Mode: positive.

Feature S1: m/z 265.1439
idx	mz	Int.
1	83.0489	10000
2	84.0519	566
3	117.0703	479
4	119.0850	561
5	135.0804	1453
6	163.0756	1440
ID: Likely formula C15H20O4 ([M+H]+, ion C15H21O4+). tR 10.1 min.
Annotated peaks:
  163.0756: C10H11O2+ loss of C5H10O2
  135.0804: C9H11O+ loss of C6H10O3
  119.0850: C9H11+ loss of C6H10O4
  117.0703: C9H9+ loss of C6H12O4
  83.0489: C5H7O+ loss of C10H14O3

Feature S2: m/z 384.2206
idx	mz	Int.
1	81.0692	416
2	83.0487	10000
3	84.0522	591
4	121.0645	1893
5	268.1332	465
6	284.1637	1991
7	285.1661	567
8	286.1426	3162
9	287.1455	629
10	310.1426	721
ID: Ranked ion formulas (unconfirmed): C23H30NO4+ (score 0.32, explains 82%). tR 10.7 min.

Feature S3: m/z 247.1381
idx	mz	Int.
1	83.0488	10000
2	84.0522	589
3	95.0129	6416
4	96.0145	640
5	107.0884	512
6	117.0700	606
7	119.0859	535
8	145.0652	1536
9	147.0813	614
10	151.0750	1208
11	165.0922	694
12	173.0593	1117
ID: Ranked ion formulas (unconfirmed): C12H23O3S+ (score 0.51, explains 64%). The first would be C12H22O3S as [M+H]+. If C12H23O3S+: peaks explained: 165.0922 C10H13O2+, 151.0750 C9H11O2+, 147.0813 C10H11O+, 119.0859 C9H11+, 117.0700 C9H9+, 95.0129 C5H3O2+, 83.0488 C5H7O+. tR 9.8 min.

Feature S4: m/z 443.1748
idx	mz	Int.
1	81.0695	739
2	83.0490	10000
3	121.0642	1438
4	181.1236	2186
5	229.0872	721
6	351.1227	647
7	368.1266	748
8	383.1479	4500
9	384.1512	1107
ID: Neutral losses: C2H4O2 to 383.1479. Ranked ion formulas (unconfirmed): C23H28N2O5P+ (score 0.15, explains 89%). tR 10.1 min.

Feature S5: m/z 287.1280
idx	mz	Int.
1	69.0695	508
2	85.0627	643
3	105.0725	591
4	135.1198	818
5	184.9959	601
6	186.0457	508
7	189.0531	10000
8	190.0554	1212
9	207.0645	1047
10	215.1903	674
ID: Small ions: 69.0695 C5H9+. Ranked ion formulas (unconfirmed): C17H19O4+ (score 0.47, explains 52%). tR 10.0 min.

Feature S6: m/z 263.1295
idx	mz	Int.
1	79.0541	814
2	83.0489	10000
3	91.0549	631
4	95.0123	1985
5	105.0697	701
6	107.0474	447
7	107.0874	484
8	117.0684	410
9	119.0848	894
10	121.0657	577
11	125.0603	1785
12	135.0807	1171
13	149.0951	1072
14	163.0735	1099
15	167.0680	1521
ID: Likely formula C15H18O4 ([M+H]+, ion C15H19O4+). tR 10.1 min.
Annotated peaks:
  163.0735: C10H11O2+ loss of C5H8O2
  149.0951: C10H13O+ loss of C5H6O3
  135.0807: C9H11O+ loss of C6H8O3
  125.0603: C7H9O2+ loss of C8H10O2
  121.0657: C8H9O+ loss of C7H10O3
  119.0848: C9H11+ loss of C6H8O4
  117.0684: C9H9+ loss of C6H10O4
  107.0474: C7H7O+ loss of C8H12O3
  105.0697: C8H9+ loss of C7H10O4
  95.0123: C5H3O2+ loss of C10H16O2
  91.0549: C7H7+ loss of C8H12O4
  83.0489: C5H7O+ loss of C10H12O3
  79.0541: C6H7+ loss of C9H12O4

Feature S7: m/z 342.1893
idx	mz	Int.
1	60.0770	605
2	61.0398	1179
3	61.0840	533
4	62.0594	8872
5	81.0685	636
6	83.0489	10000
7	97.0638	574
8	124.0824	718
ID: Small ions: 62.0594 C2H8NO+. Ranked ion formulas (unconfirmed): C12H28N3O8+ (score 0.09, explains 79%). tR 10.4 min.

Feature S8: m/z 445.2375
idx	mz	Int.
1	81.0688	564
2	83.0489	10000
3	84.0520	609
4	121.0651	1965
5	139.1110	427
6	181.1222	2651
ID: Unknown. tR 9.9 min.

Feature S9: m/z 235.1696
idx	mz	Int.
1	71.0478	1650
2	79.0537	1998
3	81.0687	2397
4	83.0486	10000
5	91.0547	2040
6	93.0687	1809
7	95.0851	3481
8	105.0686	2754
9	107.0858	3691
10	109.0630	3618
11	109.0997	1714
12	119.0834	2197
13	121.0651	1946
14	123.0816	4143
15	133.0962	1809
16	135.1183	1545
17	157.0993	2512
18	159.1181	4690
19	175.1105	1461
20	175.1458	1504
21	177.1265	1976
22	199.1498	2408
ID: Neutral losses: C2H4O2 to 175.1458. Small ions: 123.0816 C8H11O+, 107.0858 C8H11+, 91.0547 C7H7+. tR 10.9 min.

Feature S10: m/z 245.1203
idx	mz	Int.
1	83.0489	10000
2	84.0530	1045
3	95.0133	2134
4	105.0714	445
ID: Tentative composition C15H17O3+. This ion alone may not settle the call. tR 9.7 min.
Annotated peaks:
  95.0133: C5H3O2+ loss of C10H14O
  83.0489: C5H7O+ loss of C10H10O2

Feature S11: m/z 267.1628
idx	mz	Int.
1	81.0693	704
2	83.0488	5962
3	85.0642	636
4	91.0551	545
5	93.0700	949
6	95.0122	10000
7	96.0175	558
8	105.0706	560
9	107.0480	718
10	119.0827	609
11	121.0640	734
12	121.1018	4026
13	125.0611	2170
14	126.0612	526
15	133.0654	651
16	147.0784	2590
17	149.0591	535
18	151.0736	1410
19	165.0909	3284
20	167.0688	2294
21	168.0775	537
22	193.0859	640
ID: Neutral losses: C6H10O4 to 121.1018. Small ions: 121.1018 C9H13+, 93.0700 C7H9+. Ranked ion formulas (unconfirmed): C15H23O4+ (score 0.13, explains 81%). tR 9.9 min.

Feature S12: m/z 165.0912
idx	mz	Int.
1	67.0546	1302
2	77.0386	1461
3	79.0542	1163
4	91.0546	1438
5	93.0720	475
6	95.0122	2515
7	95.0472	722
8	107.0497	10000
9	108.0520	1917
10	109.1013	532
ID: Tentatively 4-(4-Hydroxyphenyl)butan-2-one, CC(=O)CCc1ccc(O)cc1 (C10H12O2, [M+H]+). tR 9.9 min.
Chance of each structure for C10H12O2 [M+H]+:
  4-(4-Hydroxyphenyl)butan-2-one, CC(=O)CCc1ccc(O)cc1, p=65%
  other, p=35%
Annotated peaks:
  109.1013: C8H13+ loss of C2O2
  107.0497: C7H7O+ loss of C3H6O
  95.0122: C5H3O2+ loss of C5H10
  91.0546: C7H7+ loss of C3H6O2
  79.0542: C6H7+ loss of C4H6O2
  77.0386: C6H5+ loss of C4H8O2
  67.0546: C5H7+ loss of C5H6O2

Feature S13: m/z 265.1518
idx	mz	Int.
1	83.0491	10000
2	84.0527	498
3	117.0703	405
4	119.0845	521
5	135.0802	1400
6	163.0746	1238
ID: Ranked ion formulas (unconfirmed): C9H21N4O5+ (score 0.10, explains 85%). tR 10.1 min.

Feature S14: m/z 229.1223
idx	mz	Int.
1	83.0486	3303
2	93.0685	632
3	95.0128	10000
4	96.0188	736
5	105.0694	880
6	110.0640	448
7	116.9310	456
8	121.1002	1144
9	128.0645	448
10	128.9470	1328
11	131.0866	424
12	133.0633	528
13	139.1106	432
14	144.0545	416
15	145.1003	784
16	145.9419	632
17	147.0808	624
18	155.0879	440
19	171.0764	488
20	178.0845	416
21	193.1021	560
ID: Ranked ion formulas (unconfirmed): C15H17O2+ (score 0.66, explains 69%). If C15H17O2+: fragments: 193.1021 C15H13+, 147.0808 C10H11O+, 145.1003 C11H13+, 133.0633 C9H9O+, 131.0866 C10H11+, 121.1002 C9H13+, 105.0694 C8H9+, 95.0128 C5H3O2+, 93.0685 C7H9+, 83.0486 C5H7O+. tR 9.9 min.

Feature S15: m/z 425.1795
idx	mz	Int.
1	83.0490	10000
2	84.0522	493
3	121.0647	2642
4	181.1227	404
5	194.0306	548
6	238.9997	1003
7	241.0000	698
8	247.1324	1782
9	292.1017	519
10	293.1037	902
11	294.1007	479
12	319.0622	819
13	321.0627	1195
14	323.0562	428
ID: No confident match or formula. tR 10.0 min.

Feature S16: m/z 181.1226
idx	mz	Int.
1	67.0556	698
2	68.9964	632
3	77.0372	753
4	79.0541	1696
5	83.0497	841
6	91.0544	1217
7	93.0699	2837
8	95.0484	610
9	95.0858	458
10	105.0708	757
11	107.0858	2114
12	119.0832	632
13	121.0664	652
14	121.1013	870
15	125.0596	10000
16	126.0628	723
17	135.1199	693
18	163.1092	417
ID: Likely formula C11H16O2 ([M+H]+, ion C11H17O2+). tR 10.1 min.
Annotated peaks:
  125.0596: C7H9O2+ loss of C4H8
  121.1013: C9H13+ loss of C2H4O2
  107.0858: C8H11+ loss of C3H6O2
  105.0708: C8H9+ loss of C3H8O2
  95.0858: C7H11+ loss of C4H6O2
  95.0484: C6H7O+ loss of C5H10O
  93.0699: C7H9+ loss of C4H8O2
  91.0544: C7H7+ loss of C4H10O2
  83.0497: C5H7O+ loss of C6H10O
  79.0541: C6H7+ loss of C5H10O2
  77.0372: C6H5+ loss of C5H12O2
  68.9964: C3HO2+ loss of C8H16
  67.0556: C5H7+ loss of C6H10O2

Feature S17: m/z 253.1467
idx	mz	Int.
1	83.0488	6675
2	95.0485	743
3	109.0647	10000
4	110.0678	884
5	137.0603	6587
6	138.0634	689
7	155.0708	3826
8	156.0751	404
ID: Ranked ion formulas (unconfirmed): C14H21O4+ (score 0.17, explains 81%). tR 10.2 min.

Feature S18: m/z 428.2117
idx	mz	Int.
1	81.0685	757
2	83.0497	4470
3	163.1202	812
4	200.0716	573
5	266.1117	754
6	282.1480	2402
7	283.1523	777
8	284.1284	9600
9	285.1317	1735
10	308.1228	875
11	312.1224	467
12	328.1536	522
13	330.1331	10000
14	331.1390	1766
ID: Neutral losses: C6H10O4 to 282.1480. Ranked ion formulas (unconfirmed): C24H30NO6+ (score 0.25, explains 89%). tR 9.7 min.

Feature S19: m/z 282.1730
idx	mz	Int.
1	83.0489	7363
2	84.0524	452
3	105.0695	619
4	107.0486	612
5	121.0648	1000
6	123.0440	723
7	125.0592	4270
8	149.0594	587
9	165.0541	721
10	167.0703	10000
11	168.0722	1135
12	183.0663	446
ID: Likely formula C15H20O4 ([M+NH4]+, ion C15H24NO4+). tR 9.7 min.
Chance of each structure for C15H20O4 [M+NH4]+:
  bis[(1E,3E)-hexa-1,3-dienyl] propanedioate, CCC=CC=COC(=O)CC(=O)OC=CC=CCC, p=4%
  C=C1C(=O)OCC1CC1OC1(C)CC(=O)C=C(C)C, p=3%
  4-Hydroxydehydromyoporone, CC(C)=CC(=O)CC(C)(O)CCC(=O)c1ccoc1, p=3%
  other, p=90%
Annotated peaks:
  183.0663: C9H11O4+ loss of C6H13N
  167.0703: C9H11O3+ loss of C6H13NO
  165.0541: C9H9O3+ loss of C6H15NO
  149.0594: C9H9O2+ loss of C6H15NO2
  125.0592: C7H9O2+ loss of C8H15NO2
  123.0440: C7H7O2+ loss of C8H17NO2
  121.0648: C8H9O+ loss of C7H15NO3
  107.0486: C7H7O+ loss of C8H17NO3
  105.0695: C8H9+ loss of C7H15NO4
  83.0489: C5H7O+ loss of C10H17NO3

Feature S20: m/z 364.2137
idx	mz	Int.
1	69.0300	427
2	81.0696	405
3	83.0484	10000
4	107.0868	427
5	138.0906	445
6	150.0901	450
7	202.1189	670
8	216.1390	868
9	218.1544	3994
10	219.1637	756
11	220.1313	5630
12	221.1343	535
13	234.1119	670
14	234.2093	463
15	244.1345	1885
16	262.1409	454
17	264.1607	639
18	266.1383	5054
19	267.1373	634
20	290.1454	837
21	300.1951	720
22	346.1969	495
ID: Neutral losses: C6H10O4 to 218.1544. Ranked ion formulas (unconfirmed): C20H30NO5+ (score 0.65, explains 80%). If C20H30NO5+: peaks explained: 300.1951 C19H26NO2+, 267.1373 C18H19O2+, 266.1383 C14H20NO4+, 264.1607 C15H22NO3+, 262.1409 C15H20NO3+, 244.1345 C15H18NO2+, 234.1119 C13H16NO3+, 220.1313 C13H18NO2+, 218.1544 C14H20NO+, 216.1390 C14H18NO+, 150.0901 C9H12NO+, 107.0868 C8H11+, 83.0484 C5H7O+, 81.0696 C6H9+. tR 10.5 min.

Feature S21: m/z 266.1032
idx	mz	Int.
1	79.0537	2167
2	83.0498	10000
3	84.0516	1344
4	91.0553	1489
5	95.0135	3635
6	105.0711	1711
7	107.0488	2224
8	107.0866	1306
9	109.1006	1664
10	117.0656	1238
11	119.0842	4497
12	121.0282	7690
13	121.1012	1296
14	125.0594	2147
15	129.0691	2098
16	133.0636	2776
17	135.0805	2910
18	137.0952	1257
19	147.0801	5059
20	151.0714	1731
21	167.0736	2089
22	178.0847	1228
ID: Tentative composition C13H16NO5+. tR 10.9 min.
Annotated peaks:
  178.0847: C10H12NO2+ loss of C3H4O3
  147.0801: C10H11O+ loss of C3H5NO4
  137.0952: C9H13O+ loss of C4H3NO4
  135.0805: C9H11O+ loss of C4H5NO4
  133.0636: C9H9O+ loss of C4H7NO4
  129.0691: C10H9+ loss of C3H7NO5
  125.0594: C7H9O2+ loss of C6H7NO3
  121.1012: C9H13+ loss of C4H3NO5
  121.0282: C7H5O2+ loss of C6H11NO3
  119.0842: C9H11+ loss of C4H5NO5
  109.1006: C8H13+ loss of C5H3NO5
  107.0866: C8H11+ loss of C5H5NO5
  107.0488: C7H7O+ loss of C6H9NO4
  105.0711: C8H9+ loss of C5H7NO5
  95.0135: C5H3O2+ loss of C8H13NO3
  91.0553: C7H7+ loss of C6H9NO5
  83.0498: C5H7O+ loss of C8H9NO4
  79.0537: C6H7+ loss of C7H9NO5

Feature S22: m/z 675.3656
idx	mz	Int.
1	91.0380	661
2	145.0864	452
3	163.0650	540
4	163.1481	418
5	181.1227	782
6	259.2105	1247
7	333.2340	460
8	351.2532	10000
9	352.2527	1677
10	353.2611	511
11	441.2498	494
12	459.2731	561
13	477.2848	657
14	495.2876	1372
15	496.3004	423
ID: Neutral losses: C12H20O10 to 351.2532. Small ions: 91.0380 C3H7O3+. tR 10.6 min.

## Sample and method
Listed for the study as a whole: Myoporeae, Eremophila, Bontia daphnoides, Myoporum
Acquired on: micrOTOF-Q II
Study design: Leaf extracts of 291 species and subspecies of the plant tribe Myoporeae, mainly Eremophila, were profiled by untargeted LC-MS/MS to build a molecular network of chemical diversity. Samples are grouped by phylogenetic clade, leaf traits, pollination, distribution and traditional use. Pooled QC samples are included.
Material: leaf extract
Dataset: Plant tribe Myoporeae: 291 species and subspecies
